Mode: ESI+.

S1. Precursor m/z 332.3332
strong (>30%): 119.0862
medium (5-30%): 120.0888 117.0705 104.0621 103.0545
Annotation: Tentatively dodecyl-[(4-ethylphenyl)methyl]-dimethylazanium, CCCCCCCCCCCC[N+](C)(C)Cc1ccc(CC)cc1 or a related isomer (C23H42N, [M]+). Retention time: 34.5 min.
Candidates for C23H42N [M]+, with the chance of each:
dodecyl-[(4-ethylphenyl)methyl]-dimethylazanium, CCCCCCCCCCCC[N+](C)(C)Cc1ccc(CC)cc1: 0.58
something else: 0.42
Fragment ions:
119.0862 C9H11+
117.0705 C9H9+
103.0545 C8H7+

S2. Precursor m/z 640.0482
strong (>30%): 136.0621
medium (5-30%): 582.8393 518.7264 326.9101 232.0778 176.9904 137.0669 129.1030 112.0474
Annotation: Best ion formula, uncertain: C15H25N5O17P3+. A better scan would help confirm this. Retention time: 39.9 min.
Candidates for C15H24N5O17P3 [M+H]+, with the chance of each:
Nc1ncnc2c1ncn2C1OC(COP(=O)(O)OP(=O)(O)OP(=O)(O)OCC2OC(O)C(O)C2O)C(O)C1O: 0.08
Nc1ncnc2c1ncn2C1OC(COP(=O)(O)OP(=O)(O)OCC2OC(O)C(O)C2O)C(O)C1OP(=O)(O)O: 0.05
ADP-ribose 2'-phosphate, Nc1ncnc2c1ncn2C1OC(COP(=O)(O)OP(=O)(O)OC2OC(CO)C(O)C2O)C(O)C1OP(=O)(O)O: 0.04
something else: 0.83
Fragment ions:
136.0621 C5H6N5+
129.1030 C6H13N2O+

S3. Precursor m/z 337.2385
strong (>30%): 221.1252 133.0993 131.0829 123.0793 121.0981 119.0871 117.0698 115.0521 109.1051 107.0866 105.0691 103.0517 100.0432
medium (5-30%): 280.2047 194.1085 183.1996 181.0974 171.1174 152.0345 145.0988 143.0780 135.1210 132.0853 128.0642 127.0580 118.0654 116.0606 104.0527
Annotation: Ion formula C20H33O4+; adduct and structure open. Some main peaks are unassigned, so the spectrum may be mixed. Retention time: 34.5 min.

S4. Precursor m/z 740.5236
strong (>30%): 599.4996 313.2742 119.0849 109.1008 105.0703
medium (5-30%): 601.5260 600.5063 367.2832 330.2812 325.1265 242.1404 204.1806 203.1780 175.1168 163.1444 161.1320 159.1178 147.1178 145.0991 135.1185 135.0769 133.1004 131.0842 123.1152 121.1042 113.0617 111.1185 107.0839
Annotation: Ion C41H75NO8P+, likely [M+NH4]+ of C41H71O8P; structure open. Retention time: 36.0 min.

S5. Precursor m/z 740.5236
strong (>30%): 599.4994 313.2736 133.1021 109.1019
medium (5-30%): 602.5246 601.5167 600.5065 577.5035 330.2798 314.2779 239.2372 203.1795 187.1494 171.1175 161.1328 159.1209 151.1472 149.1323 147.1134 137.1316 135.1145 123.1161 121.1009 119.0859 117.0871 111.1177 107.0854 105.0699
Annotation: Ion C41H75NO8P+, likely [M+NH4]+ of C41H71O8P; structure open. Retention time: 35.8 min.

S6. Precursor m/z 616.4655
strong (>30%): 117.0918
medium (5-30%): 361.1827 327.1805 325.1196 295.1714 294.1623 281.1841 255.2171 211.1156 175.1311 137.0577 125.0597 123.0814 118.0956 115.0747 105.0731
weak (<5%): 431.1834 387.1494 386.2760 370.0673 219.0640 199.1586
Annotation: Tentatively PPG (10), CC(O)COC(C)COC(C)COC(C)COC(C)COC(C)COC(C)COC(C)COC(C)COC(C)CO or a related isomer (C30H62O11, [M+NH4]+). Retention time: 34.3 min.
Candidates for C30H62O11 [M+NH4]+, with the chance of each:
PPG (10), CC(O)COC(C)COC(C)COC(C)COC(C)COC(C)COC(C)COC(C)COC(C)COC(C)CO: 0.34
something else: 0.66
Fragment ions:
327.1805 C17H27O6+
125.0597 C7H9O2+
123.0814 C8H11O+
117.0918 C6H13O2+

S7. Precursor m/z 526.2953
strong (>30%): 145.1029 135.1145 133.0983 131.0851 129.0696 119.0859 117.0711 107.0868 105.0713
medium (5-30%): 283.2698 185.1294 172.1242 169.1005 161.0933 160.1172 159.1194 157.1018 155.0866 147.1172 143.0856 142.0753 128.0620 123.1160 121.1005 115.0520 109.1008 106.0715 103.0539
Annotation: Ion C27H45NO7P+, likely [M+H]+ of C27H44NO7P; structure open. A better scan would help confirm this. Retention time: 35.0 min.
Fragment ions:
157.1018 C12H13+
155.0866 C12H11+
147.1172 C11H15+
143.0856 C11H11+
131.0851 C10H11+
129.0696 C10H9+
119.0859 C9H11+
117.0711 C9H9+
109.1008 C8H13+
107.0868 C8H11+
103.0539 C8H7+

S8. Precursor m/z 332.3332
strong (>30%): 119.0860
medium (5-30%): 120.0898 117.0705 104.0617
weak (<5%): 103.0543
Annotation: Tentatively dodecyl-[(4-ethylphenyl)methyl]-dimethylazanium, CCCCCCCCCCCC[N+](C)(C)Cc1ccc(CC)cc1 or a related isomer (C23H42N, [M]+). Retention time: 34.5 min.
Candidates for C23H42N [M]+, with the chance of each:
dodecyl-[(4-ethylphenyl)methyl]-dimethylazanium, CCCCCCCCCCCC[N+](C)(C)Cc1ccc(CC)cc1: 0.58
something else: 0.42
Fragment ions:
119.0860 C9H11+
117.0705 C9H9+
103.0543 C8H7+

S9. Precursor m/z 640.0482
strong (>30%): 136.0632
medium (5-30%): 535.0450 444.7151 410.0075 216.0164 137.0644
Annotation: Best ion formula, uncertain: C15H25N5O17P3+. Likely class: Purine nucleotides. Retention time: 40.5 min.
Candidates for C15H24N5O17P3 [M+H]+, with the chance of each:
ADP-ribose 1''-phosphate, Nc1ncnc2c1ncn2C1OC(COP(=O)(O)OP(=O)(O)OCC2OC(OP(=O)(O)O)C(O)C2O)C(O)C1O: 0.13
ADP-ribose 2'-phosphate, Nc1ncnc2c1ncn2C1OC(COP(=O)(O)OP(=O)(O)OC2OC(CO)C(O)C2O)C(O)C1OP(=O)(O)O: 0.04
Nc1ncnc2c1ncn2C1OC(COP(=O)(O)OP(=O)(O)OCC2OC(O)C(O)C2O)C(O)C1OP(=O)(O)O: 0.04
something else: 0.79

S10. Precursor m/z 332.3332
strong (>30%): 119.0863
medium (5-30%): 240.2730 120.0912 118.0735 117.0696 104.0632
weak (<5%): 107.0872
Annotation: Tentatively dodecyl-[(4-ethylphenyl)methyl]-dimethylazanium, CCCCCCCCCCCC[N+](C)(C)Cc1ccc(CC)cc1 or a related isomer (C23H42N, [M]+). Retention time: 34.7 min.
Candidates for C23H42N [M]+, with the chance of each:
dodecyl-[(4-ethylphenyl)methyl]-dimethylazanium, CCCCCCCCCCCC[N+](C)(C)Cc1ccc(CC)cc1: 0.56
something else: 0.44
Fragment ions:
119.0863 C9H11+
117.0696 C9H9+

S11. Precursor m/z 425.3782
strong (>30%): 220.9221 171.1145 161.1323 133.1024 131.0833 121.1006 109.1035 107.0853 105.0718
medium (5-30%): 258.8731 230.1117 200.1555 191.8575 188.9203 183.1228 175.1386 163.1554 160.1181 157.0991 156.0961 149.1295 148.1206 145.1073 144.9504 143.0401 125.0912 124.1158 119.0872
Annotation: Best ion formula, uncertain: C30H49O+. A better scan would help confirm this. Some main peaks are unassigned, so the spectrum may be mixed. Retention time: 38.0 min.

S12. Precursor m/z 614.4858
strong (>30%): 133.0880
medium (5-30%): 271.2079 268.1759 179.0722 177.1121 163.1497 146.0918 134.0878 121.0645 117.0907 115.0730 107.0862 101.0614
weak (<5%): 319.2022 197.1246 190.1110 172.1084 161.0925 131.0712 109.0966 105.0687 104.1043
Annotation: Ion C31H68NO10+, likely [M+NH4]+ of C31H64O10; structure open. Retention time: 37.2 min.

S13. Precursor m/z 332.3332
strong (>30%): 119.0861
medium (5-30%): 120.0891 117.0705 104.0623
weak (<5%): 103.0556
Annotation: Tentatively dodecyl-[(4-ethylphenyl)methyl]-dimethylazanium, CCCCCCCCCCCC[N+](C)(C)Cc1ccc(CC)cc1 or a related isomer (C23H42N, [M]+). Retention time: 34.4 min.
Candidates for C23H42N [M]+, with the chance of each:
dodecyl-[(4-ethylphenyl)methyl]-dimethylazanium, CCCCCCCCCCCC[N+](C)(C)Cc1ccc(CC)cc1: 0.58
something else: 0.42
Fragment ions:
119.0861 C9H11+
117.0705 C9H9+
103.0556 C8H7+

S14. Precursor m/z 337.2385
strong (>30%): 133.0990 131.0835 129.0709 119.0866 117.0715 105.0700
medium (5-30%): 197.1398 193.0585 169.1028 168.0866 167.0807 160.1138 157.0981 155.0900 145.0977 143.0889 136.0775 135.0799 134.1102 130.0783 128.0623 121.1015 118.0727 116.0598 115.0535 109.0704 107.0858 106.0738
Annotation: Ion formula C20H33O4+; adduct and structure open. Retention time: 34.5 min.

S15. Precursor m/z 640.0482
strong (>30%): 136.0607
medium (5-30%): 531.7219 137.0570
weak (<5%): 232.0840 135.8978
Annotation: Best ion formula, uncertain: C15H25N5O17P3+. Likely class: Purine nucleotides. Retention time: 39.0 min.
Candidates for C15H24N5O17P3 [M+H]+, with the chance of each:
ADP-ribose 1''-phosphate, Nc1ncnc2c1ncn2C1OC(COP(=O)(O)OP(=O)(O)OCC2OC(OP(=O)(O)O)C(O)C2O)C(O)C1O: 0.13
ADP-ribose 2'-phosphate, Nc1ncnc2c1ncn2C1OC(COP(=O)(O)OP(=O)(O)OC2OC(CO)C(O)C2O)C(O)C1OP(=O)(O)O: 0.04
Nc1ncnc2c1ncn2C1OC(COP(=O)(O)OP(=O)(O)OCC2OC(O)C(O)C2O)C(O)C1OP(=O)(O)O: 0.03
something else: 0.80
Fragment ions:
232.0840 C10H10N5O2+
137.0570 C3H9N2O4+
136.0607 C4H10NO4+

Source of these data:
Listed for the study as a whole: mouse, rat, dog, Homo sapiens
Instrument: 6530 QTOF
Material: liver microsomes
Time: 4 hours
Study: sildenafil 5 species in vitro 4 hours data.
